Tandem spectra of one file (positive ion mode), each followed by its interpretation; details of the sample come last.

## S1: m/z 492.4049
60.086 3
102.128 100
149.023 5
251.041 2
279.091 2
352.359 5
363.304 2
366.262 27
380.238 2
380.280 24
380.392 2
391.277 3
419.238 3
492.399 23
Tentative composition C30H54NO4+. Estimated probability 0.74. Observed at 8.9 min.
Annotated peaks: 102.128 C6H16N+ | 149.023 C8H5O3+ | 352.359 C23H46NO+ loss of C7H8O3 | 380.280 C22H38NO4+ loss of C8H16
Structure candidates for C30H53NO4 [M+H]+, most likely first: 0.11 CCCCCCNC(=O)CCC(C)C1CCC2C3C(O)CC4CC(O)CCC4(C)C3CC(O)C12C | 0.05 CCCCCCNC(=O)CCC(C)C1CCC2C3C(O)C(O)C4CC(O)CCC4(C)C3CCC12C (in silico) | 0.84 something else

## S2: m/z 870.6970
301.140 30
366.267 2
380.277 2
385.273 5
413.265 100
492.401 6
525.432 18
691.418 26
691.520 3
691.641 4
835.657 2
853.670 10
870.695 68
Tentatively the lipid PC 42:2 (C50H96NO8P, [M+H]+). This scan alone may not settle the call. Estimated probability 0.69. Observed at 8.9 min.
Annotated peaks: 301.140 C11H26O7P+ | 413.265 C19H42O7P+ | 853.670 C50H94O8P+ loss of NH3 | 870.695 C50H97NO8P+ precursor

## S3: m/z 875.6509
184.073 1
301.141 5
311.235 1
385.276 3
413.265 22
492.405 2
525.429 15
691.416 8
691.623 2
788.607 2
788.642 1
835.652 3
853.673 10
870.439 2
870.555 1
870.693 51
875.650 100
Tentative composition C50H93NaO8P+. Another ion of the same compound would help confirm this. Observed at 8.9 min.

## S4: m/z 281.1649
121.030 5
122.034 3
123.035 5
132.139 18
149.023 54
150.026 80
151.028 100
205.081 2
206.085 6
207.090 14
Tentative composition C16H23O4+. The selected precursor is its M+2 isotope peak. Observed at 8.9 min.

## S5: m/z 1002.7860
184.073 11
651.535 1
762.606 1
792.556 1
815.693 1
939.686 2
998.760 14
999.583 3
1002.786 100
Tentative composition C60H109NO8P+. This scan alone may not settle the call. Observed at 9.0 min.

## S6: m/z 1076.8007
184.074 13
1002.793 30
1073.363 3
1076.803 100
Tentative composition C66H111NO8P+. Observed at 9.0 min.

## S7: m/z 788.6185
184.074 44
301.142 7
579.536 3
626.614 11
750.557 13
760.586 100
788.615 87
C44H87NO8P+; most likely C44H86NO8P as [M+H]+. No structure assigned. Estimated probability 0.93. Observed at 9.1 min.
Annotated peaks: 184.074 C5H15NO4P+ | 760.586 C42H83NO8P+ loss of C2H4 | 788.615 C44H87NO8P+ precursor

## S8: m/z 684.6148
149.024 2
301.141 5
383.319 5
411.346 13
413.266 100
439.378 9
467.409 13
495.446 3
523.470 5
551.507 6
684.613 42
The ion is C41H82NO6+. Much of the strong signal is not assigned to this ion. Observed at 9.1 min.

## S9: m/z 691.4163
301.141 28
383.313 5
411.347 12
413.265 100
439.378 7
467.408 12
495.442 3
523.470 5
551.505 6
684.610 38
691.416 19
C40H60NaO8+; most likely C40H60O8 as [M+Na]+. No structure assigned. Estimated probability 0.73. Observed at 9.1 min.
Annotated peaks: 301.141 C16H22NaO4+ | 383.313 C21H44NaO4+ | 413.265 C24H38NaO4+ | 691.416 C40H60NaO8+ precursor
Structure candidates for C40H60O8 [M+Na]+, most likely first: 0.15 CCC(C)C(=O)c1c(O)c(CC=C(C)C)c(O)c(C(CCCCC(C)C)c2c(O)c(CC=C(C)C)c(O)c(C(O)C(C)CC)c2O)c1O (in silico) | 0.85 something else

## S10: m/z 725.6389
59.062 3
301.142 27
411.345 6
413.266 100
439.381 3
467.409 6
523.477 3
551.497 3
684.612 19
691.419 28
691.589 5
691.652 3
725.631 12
Tentative composition C43H85N2O6+. Another ion of the same compound would help confirm this. Much of the strong signal is not assigned to this ion. Observed at 9.1 min.

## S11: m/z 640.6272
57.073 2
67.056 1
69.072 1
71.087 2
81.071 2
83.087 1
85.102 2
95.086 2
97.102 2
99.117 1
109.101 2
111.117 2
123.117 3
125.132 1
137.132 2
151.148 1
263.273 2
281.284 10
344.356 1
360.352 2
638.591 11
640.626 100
Low-mass fragments fit 151.148 C11H19+, 137.132 C10H17+, 125.132 C9H17+, 123.117 C9H15+, 111.117 C8H15+, 109.101 C8H13+, 99.117 C7H15+, 97.102 C7H13+, 95.086 C7H11+, 85.102 C6H13+. Observed at 9.2 min.

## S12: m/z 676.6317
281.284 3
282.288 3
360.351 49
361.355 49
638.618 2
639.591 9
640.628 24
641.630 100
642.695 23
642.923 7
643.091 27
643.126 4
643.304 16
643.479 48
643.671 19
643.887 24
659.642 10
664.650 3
Reads as inorganic or metal-containing ion. This scan alone may not settle the call. Estimated probability 0.53. Observed at 9.2 min.

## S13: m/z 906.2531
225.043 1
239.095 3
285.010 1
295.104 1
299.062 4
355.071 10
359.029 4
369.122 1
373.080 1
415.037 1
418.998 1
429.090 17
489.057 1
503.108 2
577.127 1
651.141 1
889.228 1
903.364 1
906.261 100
Reads as siloxane background ion. Estimated probability 0.95. Observed at 9.3 min.

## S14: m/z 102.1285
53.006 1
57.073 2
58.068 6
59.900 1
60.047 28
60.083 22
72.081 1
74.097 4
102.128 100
Mass differences fit C2H4 to 74.097. Low-mass fragments fit 74.097 C4H12N+. Observed at 9.6 min.

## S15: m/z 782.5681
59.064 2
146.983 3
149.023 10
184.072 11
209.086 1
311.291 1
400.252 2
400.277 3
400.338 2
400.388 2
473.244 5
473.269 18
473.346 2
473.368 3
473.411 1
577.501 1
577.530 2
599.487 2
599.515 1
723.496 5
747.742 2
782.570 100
Likely the lipid PC 36:4 (C44H80NO8P, [M+H]+). Estimated probability 0.74. Observed at 9.6 min.
Annotated peaks: 149.023 C8H5O3+ | 184.072 C5H15NO4P+ | 473.269 C24H42O7P+ | 473.411 C28H58O3P+ | 577.530 C34H74O4P+ | 599.515 C36H72O4P+ loss of C8H9NO4 | 723.496 C41H72O8P+ loss of C3H9N | 782.570 C44H81NO8P+ precursor

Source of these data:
Species: Mus musculus
Material: retinal tissue
Genotype: wild type
Time: 1 year old
Title: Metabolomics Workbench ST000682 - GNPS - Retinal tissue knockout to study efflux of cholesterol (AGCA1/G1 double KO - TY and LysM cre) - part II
